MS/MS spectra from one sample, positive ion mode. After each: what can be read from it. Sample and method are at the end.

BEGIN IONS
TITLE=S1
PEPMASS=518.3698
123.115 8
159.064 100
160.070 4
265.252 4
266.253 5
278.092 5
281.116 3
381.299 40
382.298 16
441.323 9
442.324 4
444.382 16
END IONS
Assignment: Fragments: 441.323 C25H45O6+, 381.299 C23H41O4+, 265.252 C18H33O+, 159.064 C7H11O4+. C27H52NO8+; most likely C27H48O8 as [M+NH4]+. No structure assigned. Estimated probability 0.76. It comes off at 7.8 min.
Candidates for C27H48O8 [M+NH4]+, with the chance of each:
- 2,3-diacetyloxypropyl 12-acetyloxyoctadecanoate, CCCCCCC(CCCCCCCCCCC(=O)OCC(COC(C)=O)OC(C)=O)OC(C)=O (18%)
- 1,3-diacetyloxypropan-2-yl 9-acetyloxyoctadecanoate, CCCCCCCCCC(CCCCCCCC(=O)OC(COC(C)=O)COC(C)=O)OC(C)=O (11%)
- 1,3-diacetyloxypropan-2-yl 10-acetyloxyoctadecanoate, CCCCCCCCC(CCCCCCCCC(=O)OC(COC(C)=O)COC(C)=O)OC(C)=O (9%)
- 2,3-diacetyloxypropyl 9-acetyloxyoctadecanoate, CCCCCCCCCC(CCCCCCCC(=O)OCC(COC(C)=O)OC(C)=O)OC(C)=O (7%)
- 2,3-diacetyloxypropyl 3-acetyloxyoctadecanoate, CCCCCCCCCCCCCCCC(CC(=O)OCC(COC(C)=O)OC(C)=O)OC(C)=O (5%)
- something else (50%)

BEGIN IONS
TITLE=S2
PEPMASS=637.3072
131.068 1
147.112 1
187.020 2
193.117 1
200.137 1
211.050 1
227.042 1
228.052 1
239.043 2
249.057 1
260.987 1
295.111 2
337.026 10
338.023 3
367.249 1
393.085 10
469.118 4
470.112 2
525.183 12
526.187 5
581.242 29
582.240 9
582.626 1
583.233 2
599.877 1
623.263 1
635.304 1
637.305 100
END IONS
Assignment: Best ion formula, uncertain: C33H51O8P2+. Estimated probability 0.58. It comes off at 7.4 min.
Candidates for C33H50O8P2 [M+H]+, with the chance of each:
- CC(C)(C)c1ccc(OP2(=O)OCC3(CO2)COP(=O)(Oc2ccc(C(C)(C)C)cc2C(C)(C)C)OC3)c(C(C)(C)C)c1 (47%)
- something else (53%)

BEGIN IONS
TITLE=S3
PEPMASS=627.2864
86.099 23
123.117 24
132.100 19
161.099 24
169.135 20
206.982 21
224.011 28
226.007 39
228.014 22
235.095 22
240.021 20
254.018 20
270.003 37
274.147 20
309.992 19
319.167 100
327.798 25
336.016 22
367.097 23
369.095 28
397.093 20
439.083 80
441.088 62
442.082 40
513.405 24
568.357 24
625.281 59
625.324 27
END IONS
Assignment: Low-mass fragments fit 169.135 C9H17N2O+, 123.117 C9H15+. It comes off at 7.5 min.

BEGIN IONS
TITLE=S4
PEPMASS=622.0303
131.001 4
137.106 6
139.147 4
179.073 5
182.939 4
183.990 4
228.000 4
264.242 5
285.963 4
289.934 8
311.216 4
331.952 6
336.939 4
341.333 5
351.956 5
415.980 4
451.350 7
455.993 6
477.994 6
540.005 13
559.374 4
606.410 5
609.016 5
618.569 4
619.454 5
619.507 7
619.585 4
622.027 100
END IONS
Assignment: Low-mass fragments fit 139.147 C10H19+. It comes off at 8.4 min.

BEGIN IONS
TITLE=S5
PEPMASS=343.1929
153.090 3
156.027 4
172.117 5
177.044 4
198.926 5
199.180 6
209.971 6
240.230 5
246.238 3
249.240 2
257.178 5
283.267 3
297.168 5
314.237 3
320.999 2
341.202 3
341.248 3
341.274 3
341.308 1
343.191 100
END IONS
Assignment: Best ion formula, uncertain: C16H32NaO4S+. Another ion of the same compound would help confirm this. It comes off at 6.7 min.

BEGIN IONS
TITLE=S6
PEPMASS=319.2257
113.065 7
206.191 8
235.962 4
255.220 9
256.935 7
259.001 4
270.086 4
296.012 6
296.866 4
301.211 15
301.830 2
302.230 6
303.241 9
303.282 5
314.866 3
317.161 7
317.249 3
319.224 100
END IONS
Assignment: Best ion formula, uncertain: C18H32NaO3+. Another ion of the same compound would help confirm this. It comes off at 5.9 min.

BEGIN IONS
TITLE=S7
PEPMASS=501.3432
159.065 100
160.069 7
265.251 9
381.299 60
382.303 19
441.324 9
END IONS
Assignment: C27H49O8+; most likely C27H48O8 as [M+H]+. No structure assigned. Estimated probability 0.96. It comes off at 7.7 min.
Candidates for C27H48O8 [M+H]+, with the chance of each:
- 2,3-diacetyloxypropyl 12-acetyloxyoctadecanoate, CCCCCCC(CCCCCCCCCCC(=O)OCC(COC(C)=O)OC(C)=O)OC(C)=O (30%)
- CCCCCCCC(CCCCCCCCCC(=O)OCC(COC(C)=O)OC(C)=O)OC(C)=O (8%)
- 1,3-diacetyloxypropan-2-yl 12-acetyloxyoctadecanoate, CCCCCCC(CCCCCCCCCCC(=O)OC(COC(C)=O)COC(C)=O)OC(C)=O (5%)
- something else (57%)

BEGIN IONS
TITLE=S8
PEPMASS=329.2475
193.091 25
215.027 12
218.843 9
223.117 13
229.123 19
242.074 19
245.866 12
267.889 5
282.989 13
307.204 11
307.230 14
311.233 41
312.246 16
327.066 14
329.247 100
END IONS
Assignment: Best ion formula, uncertain: C22H33O2+. It comes off at 5.7 min.

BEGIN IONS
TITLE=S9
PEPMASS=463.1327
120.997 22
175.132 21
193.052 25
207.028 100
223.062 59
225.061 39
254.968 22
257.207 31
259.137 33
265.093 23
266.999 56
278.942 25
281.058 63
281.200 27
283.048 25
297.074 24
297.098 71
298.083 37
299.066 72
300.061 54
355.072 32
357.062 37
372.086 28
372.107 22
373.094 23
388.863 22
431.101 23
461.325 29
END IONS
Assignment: Best ion formula, uncertain: C23H22F3N2O3S+. This scan alone may not settle the call. Estimated probability 0.80. It comes off at 6.9 min.

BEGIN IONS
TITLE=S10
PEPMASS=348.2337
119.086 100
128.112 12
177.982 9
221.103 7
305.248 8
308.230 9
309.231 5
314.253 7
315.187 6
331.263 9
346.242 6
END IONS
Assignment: Tentative formulas, best first: C24H30NO+ (score 0.10, explains 26%). Low-mass fragments fit 119.086 C9H11+. It comes off at 6.8 min.

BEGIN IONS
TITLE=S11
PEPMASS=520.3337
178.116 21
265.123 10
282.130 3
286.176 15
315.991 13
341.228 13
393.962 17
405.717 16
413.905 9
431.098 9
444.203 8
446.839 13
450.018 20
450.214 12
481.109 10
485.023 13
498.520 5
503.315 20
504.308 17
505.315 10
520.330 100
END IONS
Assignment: Best ion formula, uncertain: C22H50NO12+. This scan alone may not settle the call. It comes off at 2.8 min.

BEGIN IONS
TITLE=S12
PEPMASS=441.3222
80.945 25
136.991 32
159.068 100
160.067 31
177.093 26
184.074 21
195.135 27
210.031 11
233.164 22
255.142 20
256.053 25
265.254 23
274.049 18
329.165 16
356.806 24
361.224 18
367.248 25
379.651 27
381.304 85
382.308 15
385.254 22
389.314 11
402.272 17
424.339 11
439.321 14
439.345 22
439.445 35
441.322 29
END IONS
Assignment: Fragments: 367.248 C21H35O5+, 265.254 C18H33O+. Best ion formula, uncertain: C25H45O6+. Some main peaks are unassigned, so the spectrum may be mixed. It comes off at 7.8 min.

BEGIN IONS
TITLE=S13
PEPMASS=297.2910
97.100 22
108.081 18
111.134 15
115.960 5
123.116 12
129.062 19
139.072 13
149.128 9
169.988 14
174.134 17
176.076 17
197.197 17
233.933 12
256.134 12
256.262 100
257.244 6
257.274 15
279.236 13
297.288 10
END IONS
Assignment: Ion formula C18H37N2O+; adduct and structure open. This scan alone may not settle the call. It comes off at 7.1 min.

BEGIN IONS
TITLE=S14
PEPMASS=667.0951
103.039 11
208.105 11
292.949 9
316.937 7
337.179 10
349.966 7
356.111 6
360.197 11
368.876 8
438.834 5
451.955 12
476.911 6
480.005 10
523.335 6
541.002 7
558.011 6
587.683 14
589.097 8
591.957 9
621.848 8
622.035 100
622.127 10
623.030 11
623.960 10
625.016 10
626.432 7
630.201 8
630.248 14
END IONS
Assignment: Neutral losses: C2H7N to 622.035. Low-mass fragments fit 103.039 C4H7O3+. It comes off at 4.1 min.

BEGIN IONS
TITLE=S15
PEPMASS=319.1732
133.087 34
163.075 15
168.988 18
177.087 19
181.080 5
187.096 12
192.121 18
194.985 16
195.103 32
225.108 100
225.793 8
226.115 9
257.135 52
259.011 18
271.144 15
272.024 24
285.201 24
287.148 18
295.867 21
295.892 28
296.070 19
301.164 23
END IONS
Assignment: Best ion formula, uncertain: C11H23N6O5+. Another ion of the same compound would help confirm this. Estimated probability 0.69. It comes off at 3.0 min.

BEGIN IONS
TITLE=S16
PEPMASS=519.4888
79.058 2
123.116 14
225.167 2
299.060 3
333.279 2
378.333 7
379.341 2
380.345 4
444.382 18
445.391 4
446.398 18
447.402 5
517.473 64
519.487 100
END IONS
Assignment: Best ion formula, uncertain: C33H63N2O2+. This scan alone may not settle the call. It comes off at 7.5 min.

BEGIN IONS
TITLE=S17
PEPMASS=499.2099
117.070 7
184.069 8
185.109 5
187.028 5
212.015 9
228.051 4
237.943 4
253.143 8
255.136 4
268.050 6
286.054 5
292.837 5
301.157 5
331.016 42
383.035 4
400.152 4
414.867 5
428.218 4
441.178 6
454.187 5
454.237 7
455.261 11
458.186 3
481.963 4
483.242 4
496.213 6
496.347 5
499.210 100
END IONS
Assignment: Neutral losses: CH3NO to 454.187. Low-mass fragments fit 117.070 C9H9+. It comes off at 6.1 min.

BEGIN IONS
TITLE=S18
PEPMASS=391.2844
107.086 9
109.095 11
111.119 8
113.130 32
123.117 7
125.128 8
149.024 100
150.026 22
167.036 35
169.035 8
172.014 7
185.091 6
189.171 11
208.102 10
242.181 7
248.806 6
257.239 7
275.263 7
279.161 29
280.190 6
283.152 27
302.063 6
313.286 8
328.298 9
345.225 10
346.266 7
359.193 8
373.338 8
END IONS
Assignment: Assigned ions: 149.024 C8H5O3+, 123.117 C9H15+, 107.086 C8H11+. C24H39O4+; most likely C24H38O4 as [M+H]+. No structure assigned. Some main peaks are unassigned, so the spectrum may be mixed. It comes off at 8.2 min.

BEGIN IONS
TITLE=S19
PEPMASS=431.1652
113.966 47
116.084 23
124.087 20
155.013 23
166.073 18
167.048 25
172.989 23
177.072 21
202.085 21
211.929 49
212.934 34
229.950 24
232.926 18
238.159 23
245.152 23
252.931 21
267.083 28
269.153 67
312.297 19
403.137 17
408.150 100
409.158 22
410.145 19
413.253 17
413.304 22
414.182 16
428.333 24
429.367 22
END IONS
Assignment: Not annotated. It comes off at 6.6 min.

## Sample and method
Sample origin: Homo sapiens
Mass spectrometer: maXis
Material: saliva
Clinical group: severe dental caries
Extract: methanol-water (4:1)
Method: C18 reverse phase, ESI positive, maXis
Dentition stage: Mixed
Project: Children Saliva
Keywords: Saliva Childhood Caries Health
MassIVE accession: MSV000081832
